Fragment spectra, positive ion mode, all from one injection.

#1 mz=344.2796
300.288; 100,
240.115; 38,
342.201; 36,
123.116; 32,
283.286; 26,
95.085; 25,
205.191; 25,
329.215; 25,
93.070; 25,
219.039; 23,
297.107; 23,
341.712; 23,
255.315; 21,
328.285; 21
Best ion formula, uncertain: C19H38NO4+. Some main peaks are unassigned, so the spectrum may be mixed. Retention time: 396 s.

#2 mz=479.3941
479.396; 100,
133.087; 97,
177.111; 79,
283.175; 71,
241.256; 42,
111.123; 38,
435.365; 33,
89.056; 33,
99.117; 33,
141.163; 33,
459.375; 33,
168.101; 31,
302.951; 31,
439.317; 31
Best ion formula, uncertain: C26H55O7+. Some main peaks are unassigned, so the spectrum may be mixed. Retention time: 452 s.

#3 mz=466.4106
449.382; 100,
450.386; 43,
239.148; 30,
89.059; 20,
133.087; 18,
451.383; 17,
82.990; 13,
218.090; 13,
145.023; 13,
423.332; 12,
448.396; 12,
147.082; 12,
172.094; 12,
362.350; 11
Precursor loses NH3 to 449.382. Fragments with one fitting formula: 89.059 C4H9O2+. Retention time: 473 s.

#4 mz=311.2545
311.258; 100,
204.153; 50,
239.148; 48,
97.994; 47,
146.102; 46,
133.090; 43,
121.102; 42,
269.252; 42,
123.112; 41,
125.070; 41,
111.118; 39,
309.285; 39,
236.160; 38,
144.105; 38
Fragments with one fitting formula: 121.102 C9H13+, 111.118 C8H15+. Retention time: 436 s.

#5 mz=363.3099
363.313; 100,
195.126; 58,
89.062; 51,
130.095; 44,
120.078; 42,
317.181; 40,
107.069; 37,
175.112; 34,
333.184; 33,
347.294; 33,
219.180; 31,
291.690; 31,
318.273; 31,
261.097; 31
Best ion formula, uncertain: C20H43O5+. A better scan would help confirm this. Some main peaks are unassigned, so the spectrum may be mixed. Retention time: 413 s.

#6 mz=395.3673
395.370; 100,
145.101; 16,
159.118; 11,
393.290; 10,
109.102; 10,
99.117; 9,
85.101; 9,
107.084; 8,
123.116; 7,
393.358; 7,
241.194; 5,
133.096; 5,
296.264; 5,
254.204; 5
Best ion formula, uncertain: C29H47+. A better scan would help confirm this. Retention time: 442 s.

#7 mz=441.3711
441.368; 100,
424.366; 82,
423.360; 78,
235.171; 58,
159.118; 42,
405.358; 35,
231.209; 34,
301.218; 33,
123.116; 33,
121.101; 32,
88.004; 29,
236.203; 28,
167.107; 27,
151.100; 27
Precursor loses H2O to 423.360. Ranked ion formulas (unconfirmed): C25H49N2O4+, score 0.88. The first would be C25H48N2O4 as [M+H]+. If C25H49N2O4+: assigned ions: 423.360 C25H47N2O3+, 236.203 C15H26NO+, 235.171 C15H23O2+, 231.209 C12H27N2O2+, 167.107 C10H15O2+, 159.118 C12H15+, 123.116 C9H15+, 121.101 C9H13+, 88.004 C2H2NO3+. Retention time: 467 s.

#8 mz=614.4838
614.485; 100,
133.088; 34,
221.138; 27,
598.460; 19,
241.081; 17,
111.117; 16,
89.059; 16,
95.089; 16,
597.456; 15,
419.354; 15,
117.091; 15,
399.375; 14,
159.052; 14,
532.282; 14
Best ion formula, uncertain: C31H68NO10+. Retention time: 427 s.

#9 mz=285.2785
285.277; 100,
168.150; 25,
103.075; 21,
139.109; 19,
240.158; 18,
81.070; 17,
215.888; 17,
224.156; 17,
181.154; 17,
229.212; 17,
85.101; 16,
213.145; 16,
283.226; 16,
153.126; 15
Best ion formula, uncertain: C18H37O2+. Some main peaks are unassigned, so the spectrum may be mixed. Retention time: 463 s.

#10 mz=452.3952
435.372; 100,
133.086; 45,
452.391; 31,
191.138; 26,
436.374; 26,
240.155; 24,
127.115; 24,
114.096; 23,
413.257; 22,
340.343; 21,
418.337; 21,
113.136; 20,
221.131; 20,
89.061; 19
Fragments with one fitting formula: 89.061 C4H9O2+. Retention time: 456 s.

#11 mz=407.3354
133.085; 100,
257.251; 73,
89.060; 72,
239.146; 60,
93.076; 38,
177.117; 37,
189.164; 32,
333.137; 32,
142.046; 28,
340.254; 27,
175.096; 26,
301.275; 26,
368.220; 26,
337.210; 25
Fragments with one fitting formula: 89.060 C4H9O2+. Retention time: 412 s.

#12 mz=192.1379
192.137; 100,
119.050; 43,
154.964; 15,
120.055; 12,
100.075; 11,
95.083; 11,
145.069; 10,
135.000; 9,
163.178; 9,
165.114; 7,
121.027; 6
Tentatively DEET, CCN(CC)C(=O)c1cccc(C)c1 (C12H17NO, [M+H]+). Retention time: 438 s.

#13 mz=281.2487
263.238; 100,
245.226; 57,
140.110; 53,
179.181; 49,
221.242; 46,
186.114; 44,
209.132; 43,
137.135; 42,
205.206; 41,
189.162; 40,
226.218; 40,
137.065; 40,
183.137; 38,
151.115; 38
Ion formula C18H33O2+; adduct and structure open. Some main peaks are unassigned, so the spectrum may be mixed. Retention time: 459 s.

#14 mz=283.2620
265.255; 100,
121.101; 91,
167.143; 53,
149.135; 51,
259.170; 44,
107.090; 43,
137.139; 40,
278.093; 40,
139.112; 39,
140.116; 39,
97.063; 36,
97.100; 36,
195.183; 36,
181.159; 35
Best ion formula, uncertain: C18H35O2+. Some main peaks are unassigned, so the spectrum may be mixed. Retention time: 399 s.

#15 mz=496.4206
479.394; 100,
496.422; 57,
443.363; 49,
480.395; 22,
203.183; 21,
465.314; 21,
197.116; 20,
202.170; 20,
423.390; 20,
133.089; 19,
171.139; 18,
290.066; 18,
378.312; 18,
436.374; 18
Best ion formula, uncertain: C26H58NO7+. This spectrum alone may not be enough to confirm it. Retention time: 455 s.

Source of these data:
Sample origin: Homo sapiens
Instrument: maXis
Preparation in this study: Skin swabs extracted; C18 reversed-phase LC-MS/MS, positive mode, maXis qTOF.
Material: skin swab
Method: C18 reversed-phase, positive mode, maXis
Project: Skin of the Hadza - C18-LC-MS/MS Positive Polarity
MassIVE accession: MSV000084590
